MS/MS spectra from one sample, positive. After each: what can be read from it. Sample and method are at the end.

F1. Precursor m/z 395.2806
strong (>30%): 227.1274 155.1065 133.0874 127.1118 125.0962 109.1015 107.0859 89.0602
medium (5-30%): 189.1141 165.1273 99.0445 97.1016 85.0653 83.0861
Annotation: Ion formula C23H39O5+; adduct and structure open. A better scan would help confirm this. Retention 4.1 min.
Peak assignments: m/z 83.0861 C6H11+; m/z 85.0653 C5H9O+; m/z 97.1016 C7H13+; m/z 99.0445 C5H7O2+; m/z 107.0859 C8H11+; m/z 109.1015 C8H13+; m/z 125.0962 C8H13O+; m/z 127.1118 C8H15O+; m/z 155.1065 C9H15O2+; m/z 165.1273 C11H17O+; m/z 227.1274 C12H19O4+

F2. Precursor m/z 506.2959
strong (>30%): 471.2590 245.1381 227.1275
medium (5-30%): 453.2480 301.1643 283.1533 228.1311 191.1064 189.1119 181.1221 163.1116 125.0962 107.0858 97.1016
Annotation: Best ion formula, uncertain: C24H44NO10+. Retention 4.1 min.
Peak assignments: m/z 97.1016 C7H13+; m/z 107.0858 C8H11+; m/z 125.0962 C8H13O+; m/z 163.1116 C11H15O+; m/z 181.1221 C11H17O2+; m/z 189.1119 C9H17O4+; m/z 191.1064 C12H15O2+; m/z 227.1275 C12H19O4+; m/z 245.1381 C12H21O5+; m/z 283.1533 C15H23O5+; m/z 301.1643 C15H25O6+; m/z 453.2480 C24H37O8+; m/z 471.2590 C24H39O9+

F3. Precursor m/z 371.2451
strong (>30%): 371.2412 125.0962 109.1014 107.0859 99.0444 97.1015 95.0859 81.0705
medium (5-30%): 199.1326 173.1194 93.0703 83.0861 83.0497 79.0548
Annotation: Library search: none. Ranked ion formulas (unconfirmed): C19H36N2O3P+, score 0.10. Small ions: 125.0962 C8H13O+, 109.1014 C8H13+, 107.0859 C8H11+, 99.0444 C5H7O2+, 97.1015 C7H13+, 95.0859 C7H11+, 93.0703 C7H9+, 83.0861 C6H11+, 83.0497 C5H7O+, 81.0705 C6H9+, 79.0548 C6H7+. Retention 4.1 min.

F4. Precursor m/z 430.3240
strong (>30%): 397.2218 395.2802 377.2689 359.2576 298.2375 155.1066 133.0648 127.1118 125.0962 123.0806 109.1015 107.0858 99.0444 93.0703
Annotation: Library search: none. Formula: undetermined. Small ions: 127.1118 C8H15O+, 125.0962 C8H13O+, 123.0806 C8H11O+, 109.1015 C8H13+, 107.0858 C8H11+, 99.0444 C5H7O2+, 93.0703 C7H9+. Retention 4.1 min.

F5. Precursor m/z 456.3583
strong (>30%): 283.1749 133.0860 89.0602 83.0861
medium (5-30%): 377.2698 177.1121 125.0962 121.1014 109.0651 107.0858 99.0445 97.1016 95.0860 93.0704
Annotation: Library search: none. Formula: undetermined. Small ions: 125.0962 C8H13O+, 121.1014 C9H13+, 109.0651 C7H9O+, 107.0858 C8H11+, 99.0445 C5H7O2+, 97.1016 C7H13+, 95.0860 C7H11+, 93.0704 C7H9+, 89.0602 C4H9O2+, 83.0861 C6H11+. Commonly read as 89.0602 (polyethylene glycol unit), though other structures fit. Retention 4.1 min.

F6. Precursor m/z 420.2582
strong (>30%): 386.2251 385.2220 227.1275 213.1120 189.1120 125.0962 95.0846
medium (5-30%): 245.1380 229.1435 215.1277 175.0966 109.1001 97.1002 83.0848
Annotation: Best ion formula, uncertain: C20H38NO8+. Retention 4.1 min.
Peak assignments: m/z 83.0848 C6H11+; m/z 125.0962 C8H13O+; m/z 175.0966 C8H15O4+; m/z 189.1120 C9H17O4+; m/z 213.1120 C11H17O4+; m/z 215.1277 C11H19O4+; m/z 227.1275 C12H19O4+; m/z 229.1435 C12H21O4+; m/z 245.1380 C12H21O5+; m/z 385.2220 C20H33O7+

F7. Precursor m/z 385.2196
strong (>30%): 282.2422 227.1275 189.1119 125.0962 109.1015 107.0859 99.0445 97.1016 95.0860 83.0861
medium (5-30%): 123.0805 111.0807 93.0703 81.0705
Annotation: Best ion formula, uncertain: C20H33O7+. This ion alone may not settle the call. Retention 4.1 min.
Peak assignments: m/z 81.0705 C6H9+; m/z 83.0861 C6H11+; m/z 93.0703 C7H9+; m/z 95.0860 C7H11+; m/z 97.1016 C7H13+; m/z 99.0445 C5H7O2+; m/z 107.0859 C8H11+; m/z 109.1015 C8H13+; m/z 111.0807 C7H11O+; m/z 123.0805 C8H11O+; m/z 125.0962 C8H13O+; m/z 189.1119 C9H17O4+; m/z 227.1275 C12H19O4+

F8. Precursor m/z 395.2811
strong (>30%): 377.2696 295.2262 209.1533 155.1066 127.1119 125.0962 123.0806 109.1015 107.0858 95.0860 85.0653
medium (5-30%): 189.1274 173.1324 165.1274
Annotation: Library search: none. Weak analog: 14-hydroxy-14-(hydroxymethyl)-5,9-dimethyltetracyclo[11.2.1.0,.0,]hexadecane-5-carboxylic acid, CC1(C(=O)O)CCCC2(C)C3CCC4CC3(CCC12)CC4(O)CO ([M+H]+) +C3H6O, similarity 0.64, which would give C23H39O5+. Ranked ion formulas (unconfirmed): C23H39O5+, score 0.79. Assuming C23H39O5+: assigned ions: 377.2696 C23H37O4+, 295.2262 C18H31O3+, 209.1533 C13H21O2+, 189.1274 C13H17O+, 173.1324 C13H17+, 165.1274 C11H17O+, 155.1066 C9H15O2+, 127.1119 C8H15O+, 125.0962 C8H13O+, 123.0806 C8H11O+, 109.1015 C8H13+, 107.0858 C8H11+, 95.0860 C7H11+, 85.0653 C5H9O+. Losses from the precursor: H2O to 377.2696. Retention 4.2 min.

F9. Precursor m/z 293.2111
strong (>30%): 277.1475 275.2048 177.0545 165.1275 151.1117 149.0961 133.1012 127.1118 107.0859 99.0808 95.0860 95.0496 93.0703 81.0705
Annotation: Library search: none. Formula: undetermined. Small ions: 127.1118 C8H15O+, 107.0859 C8H11+, 99.0808 C6H11O+, 95.0860 C7H11+, 95.0496 C6H7O+, 93.0703 C7H9+, 81.0705 C6H9+. Retention 4.2 min.

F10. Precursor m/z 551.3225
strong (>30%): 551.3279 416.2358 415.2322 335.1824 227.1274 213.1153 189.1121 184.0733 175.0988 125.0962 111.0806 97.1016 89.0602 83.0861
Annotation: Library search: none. Formula: undetermined. Small ions: 125.0962 C8H13O+, 111.0806 C7H11O+, 97.1016 C7H13+, 89.0602 C4H9O2+, 83.0861 C6H11+. Commonly read as 89.0602 (polyethylene glycol unit), though other structures fit. Retention 4.2 min.

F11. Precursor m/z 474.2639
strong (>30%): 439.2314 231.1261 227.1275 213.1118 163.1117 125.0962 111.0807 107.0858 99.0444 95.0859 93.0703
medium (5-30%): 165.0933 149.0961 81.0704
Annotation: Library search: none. Formula: undetermined. Small ions: 125.0962 C8H13O+, 111.0807 C7H11O+, 107.0858 C8H11+, 99.0444 C5H7O2+, 95.0859 C7H11+, 93.0703 C7H9+, 81.0704 C6H9+. Retention 4.2 min.

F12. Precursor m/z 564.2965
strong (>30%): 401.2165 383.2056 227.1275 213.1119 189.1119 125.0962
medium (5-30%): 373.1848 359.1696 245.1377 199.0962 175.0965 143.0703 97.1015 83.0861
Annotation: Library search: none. Formula: undetermined. Small ions: 125.0962 C8H13O+, 97.1015 C7H13+, 83.0861 C6H11+. Retention 4.3 min.

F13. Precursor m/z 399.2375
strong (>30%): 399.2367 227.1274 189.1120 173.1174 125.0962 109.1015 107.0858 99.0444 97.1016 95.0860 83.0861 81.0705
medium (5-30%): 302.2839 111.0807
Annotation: Ion C21H35O7+, likely [M+H]+ of C21H34O7; structure open. Retention 4.3 min.
Peak assignments: m/z 81.0705 C6H9+; m/z 83.0861 C6H11+; m/z 95.0860 C7H11+; m/z 97.1016 C7H13+; m/z 99.0444 C5H7O2+; m/z 107.0858 C8H11+; m/z 109.1015 C8H13+; m/z 111.0807 C7H11O+; m/z 125.0962 C8H13O+; m/z 173.1174 C9H17O3+; m/z 189.1120 C9H17O4+; m/z 227.1274 C12H19O4+; m/z 399.2367 precursor

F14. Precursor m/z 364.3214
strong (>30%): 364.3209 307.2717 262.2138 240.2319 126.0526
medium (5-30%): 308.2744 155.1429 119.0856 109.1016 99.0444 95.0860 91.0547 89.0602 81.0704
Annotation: Best ion formula, uncertain: C23H42NO2+. The call may need more than this one scan. Retention 4.3 min.

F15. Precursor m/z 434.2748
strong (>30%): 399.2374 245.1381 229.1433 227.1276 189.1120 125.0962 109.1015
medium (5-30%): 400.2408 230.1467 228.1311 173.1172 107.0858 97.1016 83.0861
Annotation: Ion C21H40NO8+, likely [M+NH4]+ of C21H36O8; structure open. Retention 4.3 min.
Peak assignments: m/z 83.0861 C6H11+; m/z 97.1016 C7H13+; m/z 107.0858 C8H11+; m/z 109.1015 C8H13+; m/z 125.0962 C8H13O+; m/z 173.1172 C9H17O3+; m/z 189.1120 C9H17O4+; m/z 227.1276 C12H19O4+; m/z 229.1433 C12H21O4+; m/z 245.1381 C12H21O5+; m/z 399.2374 C21H35O7+

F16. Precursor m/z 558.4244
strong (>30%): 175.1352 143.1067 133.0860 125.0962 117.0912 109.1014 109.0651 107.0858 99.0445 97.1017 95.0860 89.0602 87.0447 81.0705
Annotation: Best ion formula, uncertain: C27H60NO10+. A better scan would help confirm this. Retention 4.3 min.
Peak assignments: m/z 81.0705 C6H9+; m/z 87.0447 C4H7O2+; m/z 89.0602 C4H9O2+; m/z 95.0860 C7H11+; m/z 97.1017 C7H13+; m/z 99.0445 C5H7O2+; m/z 107.0858 C8H11+; m/z 109.0651 C7H9O+; m/z 109.1014 C8H13+; m/z 117.0912 C6H13O2+; m/z 125.0962 C8H13O+; m/z 143.1067 C8H15O2+; m/z 175.1352 C12H17N+•

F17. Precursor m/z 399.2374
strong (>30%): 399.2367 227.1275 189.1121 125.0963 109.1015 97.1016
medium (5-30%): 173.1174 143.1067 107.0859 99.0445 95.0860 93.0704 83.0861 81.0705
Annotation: Ion C21H35O7+, likely [M+H]+ of C21H34O7; structure open. Retention 4.3 min.
Peak assignments: m/z 81.0705 C6H9+; m/z 83.0861 C6H11+; m/z 93.0704 C7H9+; m/z 95.0860 C7H11+; m/z 97.1016 C7H13+; m/z 99.0445 C5H7O2+; m/z 107.0859 C8H11+; m/z 109.1015 C8H13+; m/z 125.0963 C8H13O+; m/z 143.1067 C8H15O2+; m/z 173.1174 C9H17O3+; m/z 189.1121 C9H17O4+; m/z 227.1275 C12H19O4+; m/z 399.2367 precursor

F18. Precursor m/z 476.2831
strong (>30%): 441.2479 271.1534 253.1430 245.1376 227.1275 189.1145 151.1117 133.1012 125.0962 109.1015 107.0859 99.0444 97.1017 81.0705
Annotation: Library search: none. Ranked ion formulas (unconfirmed): C23H42NO9+, score 0.20. Losses from the precursor: H2O + NH3 to 441.2479. Small ions: 125.0962 C8H13O+, 109.1015 C8H13+, 107.0859 C8H11+, 99.0444 C5H7O2+, 97.1017 C7H13+, 81.0705 C6H9+. Retention 4.4 min.

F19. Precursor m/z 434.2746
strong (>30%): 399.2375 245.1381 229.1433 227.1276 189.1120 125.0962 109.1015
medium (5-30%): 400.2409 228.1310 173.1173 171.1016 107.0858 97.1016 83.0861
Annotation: Ion C21H40NO8+, likely [M+NH4]+ of C21H36O8; structure open. Retention 4.4 min.
Peak assignments: m/z 83.0861 C6H11+; m/z 97.1016 C7H13+; m/z 107.0858 C8H11+; m/z 109.1015 C8H13+; m/z 125.0962 C8H13O+; m/z 171.1016 C9H15O3+; m/z 173.1173 C9H17O3+; m/z 189.1120 C9H17O4+; m/z 227.1276 C12H19O4+; m/z 229.1433 C12H21O4+; m/z 245.1381 C12H21O5+; m/z 399.2375 C21H35O7+

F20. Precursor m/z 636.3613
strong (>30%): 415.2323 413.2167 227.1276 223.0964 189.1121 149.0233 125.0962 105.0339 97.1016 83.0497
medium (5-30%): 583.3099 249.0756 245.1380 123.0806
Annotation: Ion C30H54NO13+, likely [M+NH4]+ of C30H50O13; structure open. Retention 4.4 min.
Peak assignments: m/z 83.0497 C5H7O+; m/z 97.1016 C7H13+; m/z 105.0339 C7H5O+; m/z 123.0806 C8H11O+; m/z 125.0962 C8H13O+; m/z 149.0233 C8H5O3+; m/z 189.1121 C9H17O4+; m/z 223.0964 C12H15O4+; m/z 227.1276 C12H19O4+; m/z 245.1380 C12H21O5+; m/z 249.0756 C13H13O5+; m/z 413.2167 C21H33O8+; m/z 415.2323 C21H35O8+; m/z 583.3099 C30H47O11+

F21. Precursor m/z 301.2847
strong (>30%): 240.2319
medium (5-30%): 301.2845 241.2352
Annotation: [M+H]+ of C17H36N2O2; probably lauramidopropyl dimethylamine oxide, CCCCCCCCCCCC(=O)NCCC[N+](C)(C)[O-] or a near isomer. Likely class: Fatty Acyls. Retention 4.4 min.
Peak assignments: m/z 240.2319 C15H30NO+; m/z 301.2845 precursor
Candidates for C17H36N2O2 [M+H]+, with the chance of each: lauramidopropyl dimethylamine oxide, CCCCCCCCCCCC(=O)NCCC[N+](C)(C)[O-]: 0.76; none of these: 0.24

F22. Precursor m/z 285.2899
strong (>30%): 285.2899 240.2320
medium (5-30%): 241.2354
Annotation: [M+H]+ of C17H36N2O; probably N-[3-(Dimethylamino)propyl]dodecanamide, CCCCCCCCCCCC(=O)NCCCN(C)C or a near isomer. Likely class: Fatty Acyls. Retention 4.4 min.
Peak assignments: m/z 240.2320 C15H30NO+; m/z 285.2899 precursor
Candidates for C17H36N2O [M+H]+, with the chance of each: N-[3-(Dimethylamino)propyl]dodecanamide, CCCCCCCCCCCC(=O)NCCCN(C)C: 0.90; none of these: 0.10

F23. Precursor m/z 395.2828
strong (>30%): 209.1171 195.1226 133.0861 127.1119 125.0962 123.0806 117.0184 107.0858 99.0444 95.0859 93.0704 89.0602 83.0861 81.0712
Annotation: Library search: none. Ranked ion formulas (unconfirmed): C20H43O5S+, score 0.10. Small ions: 127.1119 C8H15O+, 125.0962 C8H13O+, 123.0806 C8H11O+, 107.0858 C8H11+, 99.0444 C5H7O2+, 95.0859 C7H11+, 93.0704 C7H9+, 89.0602 C4H9O2+, 83.0861 C6H11+. Commonly read as 89.0602 (polyethylene glycol unit), though other structures fit. Retention 4.4 min.

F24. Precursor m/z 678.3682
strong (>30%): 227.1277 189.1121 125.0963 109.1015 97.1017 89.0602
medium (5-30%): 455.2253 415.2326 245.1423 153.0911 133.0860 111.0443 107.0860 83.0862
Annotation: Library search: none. Formula: undetermined. Small ions: 125.0963 C8H13O+, 111.0443 C6H7O2+, 109.1015 C8H13+, 107.0860 C8H11+, 97.1017 C7H13+, 89.0602 C4H9O2+, 83.0862 C6H11+. Commonly read as 89.0602 (polyethylene glycol unit), though other structures fit. Retention 4.4 min.

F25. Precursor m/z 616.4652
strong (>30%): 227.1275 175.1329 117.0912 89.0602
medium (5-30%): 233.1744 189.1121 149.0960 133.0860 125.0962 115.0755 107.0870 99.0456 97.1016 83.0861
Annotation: [M+NH4]+ of C30H62O11; a weak lead is PPG (10), CC(O)COC(C)COC(C)COC(C)COC(C)COC(C)COC(C)COC(C)COC(C)COC(C)CO or something close to it. Retention 4.5 min.
Peak assignments: m/z 83.0861 C6H11+; m/z 89.0602 C4H9O2+; m/z 97.1016 C7H13+; m/z 115.0755 C6H11O2+; m/z 117.0912 C6H13O2+; m/z 125.0962 C8H13O+; m/z 149.0960 C10H13O+; m/z 175.1329 C9H19O3+; m/z 189.1121 C9H17O4+; m/z 227.1275 C12H19O4+; m/z 233.1744 C12H25O4+
Candidates for C30H62O11 [M+NH4]+, with the chance of each: PPG (10), CC(O)COC(C)COC(C)COC(C)COC(C)COC(C)COC(C)COC(C)COC(C)COC(C)CO: 0.18; none of these: 0.82

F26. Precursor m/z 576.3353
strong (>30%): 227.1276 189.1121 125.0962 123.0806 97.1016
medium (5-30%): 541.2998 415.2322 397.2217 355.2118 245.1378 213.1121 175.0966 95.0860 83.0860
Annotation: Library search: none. Ranked ion formulas (unconfirmed): C32H50NO6S+, score 0.19; C28H50NO11+, score 0.08. Losses from the precursor: H2O + NH3 to 541.2998. Small ions: 125.0962 C8H13O+, 123.0806 C8H11O+, 97.1016 C7H13+, 95.0860 C7H11+, 83.0860 C6H11+. Retention 4.5 min.

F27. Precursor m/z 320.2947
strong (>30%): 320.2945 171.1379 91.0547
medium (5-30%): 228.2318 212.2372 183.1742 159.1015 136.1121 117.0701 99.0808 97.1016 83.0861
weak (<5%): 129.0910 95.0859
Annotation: Ion formula C21H38NO+; adduct and structure open. Likely class: Benzene and substituted derivatives. Retention 4.5 min.
Peak assignments: m/z 83.0861 C6H11+; m/z 91.0547 C7H7+; m/z 95.0859 C7H11+; m/z 97.1016 C7H13+; m/z 99.0808 C6H11O+; m/z 117.0701 C9H9+; m/z 136.1121 C9H14N+; m/z 183.1742 C12H23O+; m/z 212.2372 C14H30N+; m/z 228.2318 C14H30NO+; m/z 320.2945 precursor
Candidates for C21H38NO [M]+, with the chance of each: benzyl-(2-hydroxydodecyl)-dimethylazanium, CCCCCCCCCCC(O)C[N+](C)(C)Cc1ccccc1: 0.13; CCCCCCCCCCCC(O)[N+](C)(C)Cc1ccccc1 (in silico): 0.03; none of these: 0.84

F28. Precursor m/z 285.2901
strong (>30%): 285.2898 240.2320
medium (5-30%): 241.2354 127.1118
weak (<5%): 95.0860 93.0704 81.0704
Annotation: [M+H]+ of C17H36N2O; probably N-[3-(Dimethylamino)propyl]dodecanamide, CCCCCCCCCCCC(=O)NCCCN(C)C or a near isomer. Likely class: Fatty Acyls. Retention 4.5 min.
Peak assignments: m/z 95.0860 C7H11+; m/z 127.1118 C8H15O+; m/z 240.2320 C15H30NO+; m/z 285.2898 precursor
Candidates for C17H36N2O [M+H]+, with the chance of each: N-[3-(Dimethylamino)propyl]dodecanamide, CCCCCCCCCCCC(=O)NCCCN(C)C: 0.87; none of these: 0.13

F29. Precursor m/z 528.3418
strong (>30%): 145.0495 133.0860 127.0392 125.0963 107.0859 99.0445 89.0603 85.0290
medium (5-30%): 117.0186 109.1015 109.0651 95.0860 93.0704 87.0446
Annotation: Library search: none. Ranked ion formulas (unconfirmed): C26H52NNaO6P+, score 0.16. Small ions: 127.0392 C6H7O3+, 125.0963 C8H13O+, 117.0186 C4H5O4+, 109.1015 C8H13+, 109.0651 C7H9O+, 107.0859 C8H11+, 99.0445 C5H7O2+, 95.0860 C7H11+, 93.0704 C7H9+, 89.0603 C4H9O2+, 87.0446 C4H7O2+, 85.0290 C4H5O2+. Commonly read as 89.0603 (polyethylene glycol unit), though other structures fit. Retention 4.6 min.

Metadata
Source given for the study: environmental samples
Acquired on: Q-Exactive
Preparation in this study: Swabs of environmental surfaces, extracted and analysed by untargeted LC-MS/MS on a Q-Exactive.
Material: environmental swab
Setting: human habitat
Project: MS Human Habitat Group 2
Accession: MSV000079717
